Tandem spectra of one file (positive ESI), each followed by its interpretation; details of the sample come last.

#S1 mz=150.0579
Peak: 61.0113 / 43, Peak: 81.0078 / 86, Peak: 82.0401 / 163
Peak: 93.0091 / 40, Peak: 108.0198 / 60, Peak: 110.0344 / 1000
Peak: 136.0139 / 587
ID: Tentative composition C5H12NO2S+. Some main peaks are unassigned, so the spectrum may be mixed. Retention time: 19 s.

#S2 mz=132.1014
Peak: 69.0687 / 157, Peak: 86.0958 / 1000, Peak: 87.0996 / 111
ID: [M+H]+ of C6H13NO2; a weak lead is Leucine, CC(C)CC(N)C(=O)O or something close to it. Confidence 0.62. Retention time: 20 s.
Candidates for C6H13NO2 [M+H]+, with the chance of each: Leucine, CC(C)CC(N)C(=O)O (0.62); Isoleucine, CCC(C)C(N)C(=O)O (0.05); something else (0.33)
Peaks: 69.0687: C5H9+; 86.0958: C5H12N+

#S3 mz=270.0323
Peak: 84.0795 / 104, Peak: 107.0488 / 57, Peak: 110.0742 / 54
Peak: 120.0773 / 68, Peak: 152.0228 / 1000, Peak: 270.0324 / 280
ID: Tentatively Emtricitabine, Nc1nc(=O)n(C2CSC(CO)O2)cc1F (C8H10FN3O3S, [M+Na]+). A better scan would help confirm this. Confidence 0.59. Retention time: 34 s.
Candidates for C8H10FN3O3S [M+Na]+, with the chance of each: Emtricitabine, Nc1nc(=O)n(C2CSC(CO)O2)cc1F (0.59); Nc1nc(=O)n(C2(CO)OCCS2)cc1F (0.05); something else (0.36)
Peaks: 84.0795: C5H10N+; 107.0488: C7H7O+; 152.0228: C4H4FN3NaO+; 270.0324: C8H10FN3NaO3S+ (precursor)

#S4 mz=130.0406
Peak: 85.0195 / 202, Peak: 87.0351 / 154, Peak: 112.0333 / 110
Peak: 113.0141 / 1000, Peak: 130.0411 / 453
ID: Likely 5-Fluorocytosine, Nc1[nH]c(=O)ncc1F (C4H4FN3O, [M+H]+). Confidence 0.74. Retention time: 35 s.
Candidates for C4H4FN3O [M+H]+, with the chance of each: 5-Fluorocytosine, Nc1[nH]c(=O)ncc1F (0.74); something else (0.26)
Peaks: 85.0195: C3H2FN2+; 87.0351: C3H4FN2+; 113.0141: C4H2FN2O+; 130.0411: C4H5FN3O+ (precursor)

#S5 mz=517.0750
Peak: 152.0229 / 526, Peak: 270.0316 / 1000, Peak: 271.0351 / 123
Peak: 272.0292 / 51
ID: Tentative composition C16H20F2N6NaO6S2+. Confidence 0.90. Retention time: 36 s.

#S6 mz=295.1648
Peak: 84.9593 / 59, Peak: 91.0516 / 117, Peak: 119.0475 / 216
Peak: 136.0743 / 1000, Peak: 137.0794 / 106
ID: Ion C15H23N2O4+, likely [M+H]+ of C15H22N2O4; structure open. A better scan would help confirm this. Confidence 0.82. Retention time: 110 s.
Peaks: 136.0743: C8H10NO+

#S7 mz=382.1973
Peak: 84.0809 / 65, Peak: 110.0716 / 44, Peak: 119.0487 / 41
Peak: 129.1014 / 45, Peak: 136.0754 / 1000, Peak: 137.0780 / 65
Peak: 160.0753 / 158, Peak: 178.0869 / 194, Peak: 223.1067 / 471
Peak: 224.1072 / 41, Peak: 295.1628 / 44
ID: Ion C18H28N3O6+, likely [M+H]+ of C18H27N3O6; structure open. Confidence 0.97. Retention time: 158 s.
Candidates for C18H27N3O6 [M+H]+, with the chance of each: Ser-Tyr-Leu, CC(C)CC(NC(=O)C(Cc1ccc(O)cc1)NC(=O)C(N)CO)C(=O)O (0.08); Ser-Tyr-Ile, CCC(C)C(NC(=O)C(Cc1ccc(O)cc1)NC(=O)C(N)CO)C(=O)O (0.07); Tyr-Ser-Leu, CC(C)CC(NC(=O)C(CO)NC(=O)C(N)Cc1ccc(O)cc1)C(=O)O (0.03); something else (0.82)
Peaks: 84.0809: C5H10N+; 110.0716: C5H8N3+; 119.0487: C8H7O+; 129.1014: C6H13N2O+; 136.0754: C8H10NO+; 160.0753: C10H10NO+; 223.1067: C11H15N2O3+; 295.1628: C15H23N2O4+

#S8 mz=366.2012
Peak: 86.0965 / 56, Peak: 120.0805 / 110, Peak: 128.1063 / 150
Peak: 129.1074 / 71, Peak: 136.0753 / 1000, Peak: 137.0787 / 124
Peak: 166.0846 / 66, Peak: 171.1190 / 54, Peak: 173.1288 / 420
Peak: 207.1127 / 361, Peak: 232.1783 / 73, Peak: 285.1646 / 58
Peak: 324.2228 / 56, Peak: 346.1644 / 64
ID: Ion C18H28N3O5+, likely [M+H]+ of C18H27N3O5; structure open. Confidence 0.96. Retention time: 160 s.
Candidates for C18H27N3O5 [M+H]+, with the chance of each: Ala-Tyr-Leu, CC(C)CC(NC(=O)C(Cc1ccc(O)cc1)NC(=O)C(C)N)C(=O)O (0.05); Ala-Tyr-Ile, CCC(C)C(NC(=O)C(Cc1ccc(O)cc1)NC(=O)C(C)N)C(=O)O (0.04); Tyr-Ala-Leu, CC(C)CC(NC(=O)C(C)NC(=O)C(N)Cc1ccc(O)cc1)C(=O)O (0.04); something else (0.87)
Peaks: 86.0965: C5H12N+; 120.0805: C8H10N+; 128.1063: C7H14NO+; 136.0753: C8H10NO+; 166.0846: C9H12NO2+; 207.1127: C11H15N2O2+

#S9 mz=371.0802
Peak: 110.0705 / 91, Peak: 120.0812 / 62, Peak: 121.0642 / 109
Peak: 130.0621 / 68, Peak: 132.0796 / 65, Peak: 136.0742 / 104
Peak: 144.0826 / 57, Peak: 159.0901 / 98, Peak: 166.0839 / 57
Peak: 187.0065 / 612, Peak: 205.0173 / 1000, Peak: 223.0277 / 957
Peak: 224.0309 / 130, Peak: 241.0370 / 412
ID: Small ions: 132.0796 C9H10N+, 121.0642 C8H9O+, 110.0705 C5H8N3+. Formula: undetermined. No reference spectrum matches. Retention time: 165 s.

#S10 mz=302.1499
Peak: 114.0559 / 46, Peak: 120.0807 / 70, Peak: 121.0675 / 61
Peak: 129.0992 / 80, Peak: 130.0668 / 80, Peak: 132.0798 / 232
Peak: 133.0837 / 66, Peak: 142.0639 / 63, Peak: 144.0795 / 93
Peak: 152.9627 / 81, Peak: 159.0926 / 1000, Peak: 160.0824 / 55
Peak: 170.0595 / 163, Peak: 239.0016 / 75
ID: Tentative composition C16H20N3O3+. A better scan would help confirm this. Retention time: 165 s.

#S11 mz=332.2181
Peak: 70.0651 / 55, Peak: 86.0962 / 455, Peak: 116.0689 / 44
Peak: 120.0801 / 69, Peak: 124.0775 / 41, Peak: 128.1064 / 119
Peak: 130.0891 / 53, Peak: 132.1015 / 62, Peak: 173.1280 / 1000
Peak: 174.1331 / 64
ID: [M+H]+ of C15H29N3O5; a weak lead is Ser-Ile-Leu, CCC(C)C(NC(=O)C(N)CO)C(=O)NC(CC(C)C)C(=O)O or something close to it. Likely class: Carboxylic acids and derivatives. Confidence 0.51. Retention time: 171 s.
Candidates for C15H29N3O5 [M+H]+, with the chance of each: Ser-Ile-Ile, CCC(C)C(NC(=O)C(NC(=O)C(N)CO)C(C)CC)C(=O)O (0.16); Ser-Ile-Leu, CCC(C)C(NC(=O)C(N)CO)C(=O)NC(CC(C)C)C(=O)O (0.10); Ser-Leu-Leu, CC(C)CC(NC(=O)C(CC(C)C)NC(=O)C(N)CO)C(=O)O (0.04); Ser-Leu-Ile, CCC(C)C(NC(=O)C(CC(C)C)NC(=O)C(N)CO)C(=O)O (0.04); something else (0.66)
Peaks: 70.0651: C4H8N+; 86.0962: C5H12N+; 120.0801: C8H10N+; 128.1064: C7H14NO+; 132.1015: C6H14NO2+; 173.1280: C8H17N2O2+

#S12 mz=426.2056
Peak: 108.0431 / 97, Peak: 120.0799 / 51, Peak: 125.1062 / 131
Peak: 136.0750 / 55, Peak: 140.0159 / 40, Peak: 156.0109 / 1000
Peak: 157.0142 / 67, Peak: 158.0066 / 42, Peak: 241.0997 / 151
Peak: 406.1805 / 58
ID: Small ions: 136.0750 C8H10NO+, 125.1062 C7H13N2+, 120.0799 C8H10N+. Formula: undetermined. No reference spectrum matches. Retention time: 184 s.

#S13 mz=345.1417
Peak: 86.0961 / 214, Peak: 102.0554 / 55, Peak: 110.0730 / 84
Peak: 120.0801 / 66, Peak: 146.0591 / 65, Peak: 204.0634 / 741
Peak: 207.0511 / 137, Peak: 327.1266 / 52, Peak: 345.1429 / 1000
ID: Small ions: 120.0801 C8H10N+, 86.0961 C5H12N+. Formula: undetermined. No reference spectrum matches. Retention time: 186 s.

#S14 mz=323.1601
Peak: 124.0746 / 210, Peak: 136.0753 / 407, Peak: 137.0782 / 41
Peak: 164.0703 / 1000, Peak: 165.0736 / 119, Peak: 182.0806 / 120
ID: Tentative composition C16H23N2O5+. Confidence 0.51. Retention time: 187 s.
Peaks: 124.0746: C7H10NO+; 136.0753: C8H10NO+; 164.0703: C9H10NO2+; 182.0806: C9H12NO3+

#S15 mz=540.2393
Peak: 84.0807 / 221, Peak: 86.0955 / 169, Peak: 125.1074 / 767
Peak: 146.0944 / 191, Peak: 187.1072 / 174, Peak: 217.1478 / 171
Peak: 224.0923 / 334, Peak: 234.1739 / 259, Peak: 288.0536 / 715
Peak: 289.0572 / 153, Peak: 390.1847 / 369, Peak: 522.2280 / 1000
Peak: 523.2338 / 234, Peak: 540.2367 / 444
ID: Precursor loses H2O to 522.2280. Small ions: 125.1074 C7H13N2+, 86.0955 C5H12N+, 84.0807 C5H10N+. Formula: undetermined. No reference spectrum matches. Retention time: 189 s.

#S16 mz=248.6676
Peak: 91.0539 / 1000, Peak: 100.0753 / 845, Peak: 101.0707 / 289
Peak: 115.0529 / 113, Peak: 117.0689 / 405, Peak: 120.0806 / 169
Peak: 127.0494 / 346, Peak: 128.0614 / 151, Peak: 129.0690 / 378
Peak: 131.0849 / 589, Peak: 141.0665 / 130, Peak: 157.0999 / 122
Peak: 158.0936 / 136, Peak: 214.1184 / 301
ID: Formula: undetermined. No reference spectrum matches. Retention time: 192 s.

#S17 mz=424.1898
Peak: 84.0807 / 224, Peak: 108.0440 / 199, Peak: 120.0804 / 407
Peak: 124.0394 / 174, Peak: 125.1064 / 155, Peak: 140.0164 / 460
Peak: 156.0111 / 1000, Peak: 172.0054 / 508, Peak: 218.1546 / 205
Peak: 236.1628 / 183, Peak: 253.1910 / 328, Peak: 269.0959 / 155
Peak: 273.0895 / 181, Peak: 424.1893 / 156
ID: Ion C20H30N3O5S+, likely [M+H]+ of C20H29N3O5S; structure open. A better scan would help confirm this. Confidence 0.88. Retention time: 192 s.
Candidates for C20H29N3O5S [M+H]+, with the chance of each: CC(O)(CO)CN(CC(O)C(N)Cc1ccccc1)S(=O)(=O)c1ccc(N)cc1 (in silico) (0.13); something else (0.87)
Peaks: 84.0807: C5H10N+; 108.0440: C6H6NO+; 120.0804: C8H10N+; 124.0394: C6H6NO2+; 125.1064: C7H13N2+; 140.0164: C6H6NOS+; 156.0111: C6H6NO2S+; 172.0054: C6H6NO3S+; 236.1628: C14H22NO2+; 253.1910: C14H25N2O2+; 273.0895: C11H17N2O4S+; 424.1893: C20H30N3O5S+ (precursor)

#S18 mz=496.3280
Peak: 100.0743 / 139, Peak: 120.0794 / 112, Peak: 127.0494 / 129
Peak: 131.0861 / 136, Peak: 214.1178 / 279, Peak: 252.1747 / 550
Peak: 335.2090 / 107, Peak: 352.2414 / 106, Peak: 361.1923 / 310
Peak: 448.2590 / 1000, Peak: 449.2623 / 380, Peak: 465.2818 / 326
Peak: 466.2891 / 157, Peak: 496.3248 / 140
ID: Tentative composition C28H42N5O3+. Retention time: 193 s.

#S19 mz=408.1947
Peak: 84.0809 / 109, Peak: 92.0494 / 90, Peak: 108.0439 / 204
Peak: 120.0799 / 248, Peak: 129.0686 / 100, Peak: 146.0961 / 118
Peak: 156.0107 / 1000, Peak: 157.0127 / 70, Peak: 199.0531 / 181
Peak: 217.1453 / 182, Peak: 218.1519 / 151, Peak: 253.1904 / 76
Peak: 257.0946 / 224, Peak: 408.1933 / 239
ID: [M+H]+ of C20H29N3O4S; a weak lead is CC(C)(O)CN(CC(O)C(N)Cc1ccccc1)S(=O)(=O)c1ccc(N)cc1 or something close to it. Confidence 0.51. Retention time: 198 s.
Candidates for C20H29N3O4S [M+H]+, with the chance of each: CC(C)(O)CN(CC(O)C(N)Cc1ccccc1)S(=O)(=O)c1ccc(N)cc1 (0.23); CC(CO)CN(CC(O)C(N)Cc1ccccc1)S(=O)(=O)c1ccc(N)cc1 (in silico) (0.08); something else (0.69)
Peaks: 84.0809: C5H10N+; 92.0494: C6H6N+; 108.0439: C6H6NO+; 120.0799: C8H10N+; 129.0686: C10H9+; 146.0961: C10H12N+; 156.0107: C6H6NO2S+; 217.1453: C14H19NO+•; 253.1904: C14H25N2O2+; 257.0946: C11H17N2O3S+; 408.1933: C20H30N3O4S+ (precursor)

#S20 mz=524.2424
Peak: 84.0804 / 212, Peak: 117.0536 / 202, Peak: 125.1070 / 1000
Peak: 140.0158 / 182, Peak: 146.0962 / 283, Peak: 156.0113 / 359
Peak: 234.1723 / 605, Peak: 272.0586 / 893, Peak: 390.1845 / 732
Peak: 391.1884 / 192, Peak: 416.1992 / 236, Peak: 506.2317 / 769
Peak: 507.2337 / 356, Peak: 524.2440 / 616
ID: Small ions: 146.0962 C10H12N+, 125.1070 C7H13N2+, 117.0536 C5H9O3+, 84.0804 C5H10N+. Candidate ion formulas, none certain: C25H38N3O7S+ (score 0.46, explains 88%). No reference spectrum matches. Retention time: 199 s.

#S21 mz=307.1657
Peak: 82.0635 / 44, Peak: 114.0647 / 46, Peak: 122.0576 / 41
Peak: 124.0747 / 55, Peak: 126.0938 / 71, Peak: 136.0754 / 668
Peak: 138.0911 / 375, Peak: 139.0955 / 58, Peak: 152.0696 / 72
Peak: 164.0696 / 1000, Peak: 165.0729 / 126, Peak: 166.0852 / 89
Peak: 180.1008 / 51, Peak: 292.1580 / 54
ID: Ion formula C16H23N2O4+; adduct and structure open. A better scan would help confirm this. Confidence 0.95. Retention time: 202 s.
Peaks: 124.0747: C7H10NO+; 136.0754: C8H10NO+; 138.0911: C8H12NO+; 152.0696: C8H10NO2+; 164.0696: C9H10NO2+; 166.0852: C9H12NO2+; 180.1008: C10H14NO2+

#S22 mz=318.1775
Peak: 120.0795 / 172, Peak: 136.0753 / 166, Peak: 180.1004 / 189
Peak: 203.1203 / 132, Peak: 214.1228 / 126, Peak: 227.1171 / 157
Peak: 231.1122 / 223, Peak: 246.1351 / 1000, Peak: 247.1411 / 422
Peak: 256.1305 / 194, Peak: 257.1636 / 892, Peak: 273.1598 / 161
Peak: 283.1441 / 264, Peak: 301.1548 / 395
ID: Small ions: 136.0753 C8H10NO+. Formula: undetermined. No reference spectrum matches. Retention time: 203 s.

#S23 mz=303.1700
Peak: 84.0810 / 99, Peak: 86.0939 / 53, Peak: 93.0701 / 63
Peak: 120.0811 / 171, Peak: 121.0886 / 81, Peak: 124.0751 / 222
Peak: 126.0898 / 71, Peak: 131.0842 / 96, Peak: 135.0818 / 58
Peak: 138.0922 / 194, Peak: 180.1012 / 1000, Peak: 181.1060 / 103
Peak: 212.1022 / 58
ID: Tentative composition C17H23N2O3+. Confidence 0.53. Retention time: 205 s.
Peaks: 84.0810: C5H10N+; 93.0701: C7H9+; 120.0811: C8H10N+; 124.0751: C7H10NO+; 131.0842: C10H11+; 180.1012: C10H14NO2+

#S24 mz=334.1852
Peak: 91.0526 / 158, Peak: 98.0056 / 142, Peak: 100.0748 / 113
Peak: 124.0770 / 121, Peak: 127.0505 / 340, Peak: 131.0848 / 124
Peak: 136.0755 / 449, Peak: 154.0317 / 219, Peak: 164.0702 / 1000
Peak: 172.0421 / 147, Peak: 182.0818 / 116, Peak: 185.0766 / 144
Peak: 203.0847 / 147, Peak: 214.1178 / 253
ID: Small ions: 136.0755 C8H10NO+, 131.0848 C10H11+. Formula: undetermined. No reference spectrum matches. Retention time: 207 s.

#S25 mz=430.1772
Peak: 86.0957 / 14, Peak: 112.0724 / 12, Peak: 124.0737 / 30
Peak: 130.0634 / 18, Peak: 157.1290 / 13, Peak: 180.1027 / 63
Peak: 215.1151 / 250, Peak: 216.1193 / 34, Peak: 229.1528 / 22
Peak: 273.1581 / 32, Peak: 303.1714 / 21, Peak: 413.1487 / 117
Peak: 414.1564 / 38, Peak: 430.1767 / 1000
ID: Tentatively CC(C)(O)CN(CC(O)C(N)Cc1ccccc1)S(=O)(=O)c1ccc(N)cc1 (C20H29N3O4S, [M+Na]+). This ion alone may not settle the call. Confidence 0.57. Retention time: 209 s.
Peaks: 86.0957: C5H12N+; 112.0724: C4H11NNaO+; 124.0737: C5H11NNaO+; 215.1151: C11H16N2NaO+; 229.1528: C11H21N2O3+; 273.1581: C16H21N2O2+; 303.1714: C14H27N2O3S+; 413.1487: C20H26N2NaO4S+; 414.1564: C20H27N2NaO4S+•; 430.1767: C20H29N3NaO4S+ (precursor)

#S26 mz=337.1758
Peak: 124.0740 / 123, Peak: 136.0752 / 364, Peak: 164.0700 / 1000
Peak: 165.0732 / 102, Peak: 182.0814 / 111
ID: Tentative composition C17H25N2O5+. Confidence 0.54. Retention time: 215 s.
Peaks: 136.0752: C8H10NO+; 164.0700: C9H10NO2+; 182.0814: C9H12NO3+

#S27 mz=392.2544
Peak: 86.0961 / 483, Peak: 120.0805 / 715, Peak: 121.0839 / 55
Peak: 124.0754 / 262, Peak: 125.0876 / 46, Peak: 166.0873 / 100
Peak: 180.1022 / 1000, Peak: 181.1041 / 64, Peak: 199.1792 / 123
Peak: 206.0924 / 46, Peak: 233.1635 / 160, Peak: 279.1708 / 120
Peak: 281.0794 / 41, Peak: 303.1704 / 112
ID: [M+H]+ of C21H33N3O4; a weak lead is Leu-Ile-Phe, CCC(C)C(NC(=O)C(N)CC(C)C)C(=O)NC(Cc1ccccc1)C(=O)O or something close to it. Confidence 0.51. Retention time: 215 s.
Peaks: 86.0961: C5H12N+; 120.0805: C8H10N+; 124.0754: C7H10NO+; 180.1022: C10H14NO2+; 199.1792: C11H23N2O+; 206.0924: C10H12N3O2+; 233.1635: C14H21N2O+; 279.1708: C18H21N3+•; 303.1704: C17H23N2O3+

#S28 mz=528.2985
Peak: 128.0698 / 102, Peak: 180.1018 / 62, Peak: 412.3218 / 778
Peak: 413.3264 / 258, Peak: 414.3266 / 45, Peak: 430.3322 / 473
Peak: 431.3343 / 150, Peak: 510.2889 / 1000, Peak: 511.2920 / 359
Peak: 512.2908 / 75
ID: Ion C27H46NO7S+, likely [M+H]+ of C27H45NO7S; structure open. Retention time: 217 s.

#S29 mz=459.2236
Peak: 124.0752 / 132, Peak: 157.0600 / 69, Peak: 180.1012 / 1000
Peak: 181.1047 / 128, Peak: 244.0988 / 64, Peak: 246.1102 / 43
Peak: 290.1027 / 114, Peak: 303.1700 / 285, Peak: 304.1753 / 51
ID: Small ions: 157.0600 C6H9N2O3+, 124.0752 C7H10NO+. Formula: undetermined. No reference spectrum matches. Retention time: 217 s.

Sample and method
Sample origin: Homo sapiens
Instrument: maXis
Preparation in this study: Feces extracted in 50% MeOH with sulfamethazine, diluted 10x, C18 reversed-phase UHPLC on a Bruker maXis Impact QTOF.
Run details: clinical group: HIV infection with opioid and methamphetamine addiction; material: feces; treatment: no buffer; method: C18 RP-UHPLC, Bruker maXis Impact; extract: 50% methanol
Study: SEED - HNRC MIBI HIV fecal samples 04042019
